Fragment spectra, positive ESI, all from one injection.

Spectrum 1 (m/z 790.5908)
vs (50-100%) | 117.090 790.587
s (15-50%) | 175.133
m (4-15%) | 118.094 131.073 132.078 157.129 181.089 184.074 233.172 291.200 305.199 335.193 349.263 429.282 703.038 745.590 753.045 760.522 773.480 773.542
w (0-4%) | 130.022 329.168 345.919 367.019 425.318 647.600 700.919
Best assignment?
Best ion formula, uncertain: C39H84NO14+. Another ion of the same compound would help confirm this. RT = 340 s.
Annotated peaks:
m/z 790.587 C39H84NO14+ (precursor)
m/z 425.318 C32H41+
m/z 184.074 C12H10NO+
m/z 175.133 C9H19O3+
m/z 117.090 C6H13O2+

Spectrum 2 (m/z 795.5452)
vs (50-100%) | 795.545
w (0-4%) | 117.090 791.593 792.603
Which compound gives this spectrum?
Best ion formula, uncertain: C39H80NaO14+. Another ion of the same compound would help confirm this. RT = 341 s

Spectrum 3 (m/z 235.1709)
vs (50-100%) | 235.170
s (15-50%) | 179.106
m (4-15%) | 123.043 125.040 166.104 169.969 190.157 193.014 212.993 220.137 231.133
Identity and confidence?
Best ion formula, uncertain: C15H23O2+. A better scan would help confirm this. RT = 345 s

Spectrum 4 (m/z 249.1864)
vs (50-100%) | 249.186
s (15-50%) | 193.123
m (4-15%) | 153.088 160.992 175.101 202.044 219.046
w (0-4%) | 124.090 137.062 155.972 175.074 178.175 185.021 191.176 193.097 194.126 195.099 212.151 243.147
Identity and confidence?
Best ion formula, uncertain: C16H25O2+. A better scan would help confirm this. RT = 346 s

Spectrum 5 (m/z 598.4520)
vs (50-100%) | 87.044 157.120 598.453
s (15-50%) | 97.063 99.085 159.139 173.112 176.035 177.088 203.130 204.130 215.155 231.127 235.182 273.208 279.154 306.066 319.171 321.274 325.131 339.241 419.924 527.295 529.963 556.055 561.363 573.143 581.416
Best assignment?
By mass alone: 159.139 C9H19O2+, 87.044 C4H7O2+. RT = 348 s

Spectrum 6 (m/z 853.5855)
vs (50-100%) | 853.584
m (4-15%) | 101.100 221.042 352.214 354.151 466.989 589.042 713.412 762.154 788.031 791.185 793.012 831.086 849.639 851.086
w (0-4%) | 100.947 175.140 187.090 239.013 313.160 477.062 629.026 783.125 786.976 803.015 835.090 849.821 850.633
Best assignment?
Best ion formula, uncertain: C42H86NaO15+. Another ion of the same compound would help confirm this. RT = 353 s

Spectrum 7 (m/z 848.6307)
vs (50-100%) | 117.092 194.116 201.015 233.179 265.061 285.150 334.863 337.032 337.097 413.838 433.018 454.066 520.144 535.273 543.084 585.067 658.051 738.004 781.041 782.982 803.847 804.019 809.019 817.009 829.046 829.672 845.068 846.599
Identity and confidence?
Best ion formula, uncertain: C42H90NO15+. Another ion of the same compound would help confirm this. Some main peaks are unassigned, so the spectrum may be mixed. RT = 353 s

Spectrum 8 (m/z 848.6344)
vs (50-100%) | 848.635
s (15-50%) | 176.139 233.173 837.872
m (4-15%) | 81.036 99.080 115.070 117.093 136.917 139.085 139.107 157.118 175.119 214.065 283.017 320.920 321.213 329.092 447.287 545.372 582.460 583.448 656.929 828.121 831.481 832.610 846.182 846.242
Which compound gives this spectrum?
Best ion formula, uncertain: C42H90NO15+. Another ion of the same compound would help confirm this. RT = 354 s

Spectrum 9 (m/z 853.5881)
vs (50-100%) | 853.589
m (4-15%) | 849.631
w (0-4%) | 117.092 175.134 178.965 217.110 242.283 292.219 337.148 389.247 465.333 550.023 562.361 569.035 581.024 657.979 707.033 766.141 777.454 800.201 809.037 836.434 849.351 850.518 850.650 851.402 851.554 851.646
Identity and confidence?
The ion is C42H86NaO15+. Another ion of the same compound would help confirm this. RT = 355 s

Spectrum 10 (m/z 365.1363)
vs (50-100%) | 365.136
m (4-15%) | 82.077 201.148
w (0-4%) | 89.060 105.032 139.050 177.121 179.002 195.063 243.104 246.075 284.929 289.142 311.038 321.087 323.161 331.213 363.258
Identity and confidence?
The ion is C20H22NaO5+. Another ion of the same compound would help confirm this. RT = 355 s

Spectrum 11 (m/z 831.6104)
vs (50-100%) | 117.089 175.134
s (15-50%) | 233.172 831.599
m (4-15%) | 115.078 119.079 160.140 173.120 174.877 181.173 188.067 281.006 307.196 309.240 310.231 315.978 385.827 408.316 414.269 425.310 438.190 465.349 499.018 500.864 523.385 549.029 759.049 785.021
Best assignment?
The ion is C42H87O15+. A better scan would help confirm this. Some main peaks are unassigned, so the spectrum may be mixed. RT = 355 s

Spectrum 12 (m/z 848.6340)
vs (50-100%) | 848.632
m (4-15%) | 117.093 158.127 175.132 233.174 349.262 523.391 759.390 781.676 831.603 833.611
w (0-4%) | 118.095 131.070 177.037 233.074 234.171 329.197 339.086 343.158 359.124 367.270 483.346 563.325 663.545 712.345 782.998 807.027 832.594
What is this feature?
Best ion formula, uncertain: C42H90NO15+. Another ion of the same compound would help confirm this. RT = 356 s

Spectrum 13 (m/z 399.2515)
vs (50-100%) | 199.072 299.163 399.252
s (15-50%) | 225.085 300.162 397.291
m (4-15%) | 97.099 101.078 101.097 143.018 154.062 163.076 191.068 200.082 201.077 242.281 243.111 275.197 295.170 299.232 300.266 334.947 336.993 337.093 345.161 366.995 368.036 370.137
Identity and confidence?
Tentatively Tri(butoxyethyl)phosphate, CCCCOCCOP(=O)(OCCOCCCC)OCCOCCCC or a related isomer (C18H39O7P, [M+H]+). RT = 358 s.
Annotated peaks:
m/z 399.252 C18H40O7P+ (precursor)
m/z 299.163 C12H28O6P+ (loss of C6H12O)
m/z 199.072 C6H16O5P+
m/z 163.076 C10H11O2+
m/z 101.097 C6H13O+
Structure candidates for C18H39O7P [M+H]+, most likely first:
Tri(butoxyethyl)phosphate, CCCCOCCOP(=O)(OCCOCCCC)OCCOCCCC: 69%
tris[1-(2-methylpropoxy)ethyl] phosphate, CC(C)COC(C)OP(=O)(OC(C)OCC(C)C)OC(C)OCC(C)C: 6%
other: 25%

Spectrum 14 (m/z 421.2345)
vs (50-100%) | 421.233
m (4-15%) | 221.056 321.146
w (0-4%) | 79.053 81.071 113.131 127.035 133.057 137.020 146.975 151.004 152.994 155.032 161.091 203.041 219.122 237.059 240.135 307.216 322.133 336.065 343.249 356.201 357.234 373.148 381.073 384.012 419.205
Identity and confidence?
Tentatively Tri(butoxyethyl)phosphate, CCCCOCCOP(=O)(OCCOCCCC)OCCOCCCC (C18H39O7P, [M+Na]+). RT = 358 s

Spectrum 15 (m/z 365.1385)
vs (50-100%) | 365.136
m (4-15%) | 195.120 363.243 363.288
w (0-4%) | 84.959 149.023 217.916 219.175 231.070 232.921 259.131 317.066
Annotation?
Best ion formula, uncertain: C20H22NaO5+. Another ion of the same compound would help confirm this. RT = 358 s

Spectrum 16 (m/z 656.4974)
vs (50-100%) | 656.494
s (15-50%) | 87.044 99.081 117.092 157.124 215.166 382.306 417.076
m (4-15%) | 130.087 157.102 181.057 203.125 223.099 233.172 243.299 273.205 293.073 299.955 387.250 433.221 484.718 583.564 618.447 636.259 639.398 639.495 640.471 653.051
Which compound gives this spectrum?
By mass alone: 157.102 C12H13+, 117.092 C6H13O2+, 87.044 C4H7O2+. RT = 364 s

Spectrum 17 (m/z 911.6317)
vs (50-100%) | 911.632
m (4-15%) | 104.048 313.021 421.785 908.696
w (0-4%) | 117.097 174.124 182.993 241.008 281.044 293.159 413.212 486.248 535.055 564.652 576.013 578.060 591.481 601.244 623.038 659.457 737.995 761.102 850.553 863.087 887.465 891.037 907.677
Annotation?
Best ion formula, uncertain: C45H92NaO16+. Another ion of the same compound would help confirm this. RT = 369 s

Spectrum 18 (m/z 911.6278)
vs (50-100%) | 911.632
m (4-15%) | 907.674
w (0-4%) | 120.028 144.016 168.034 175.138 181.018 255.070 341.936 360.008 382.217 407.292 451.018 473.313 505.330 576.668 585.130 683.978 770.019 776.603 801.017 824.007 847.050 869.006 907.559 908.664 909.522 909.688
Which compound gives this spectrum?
Best ion formula, uncertain: C45H92NaO16+. Another ion of the same compound would help confirm this. RT = 369 s

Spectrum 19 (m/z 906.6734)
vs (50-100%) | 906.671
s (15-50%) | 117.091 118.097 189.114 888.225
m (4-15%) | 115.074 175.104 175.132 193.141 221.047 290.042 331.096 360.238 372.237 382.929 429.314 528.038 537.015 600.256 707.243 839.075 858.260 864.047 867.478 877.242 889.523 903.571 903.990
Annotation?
Best ion formula, uncertain: C45H96NO16+. Another ion of the same compound would help confirm this. RT = 369 s

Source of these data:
Instrument: impact
This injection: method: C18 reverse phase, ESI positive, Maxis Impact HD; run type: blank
Project: Malawi Legume Study
Keywords: Stool, metabolomics
MassIVE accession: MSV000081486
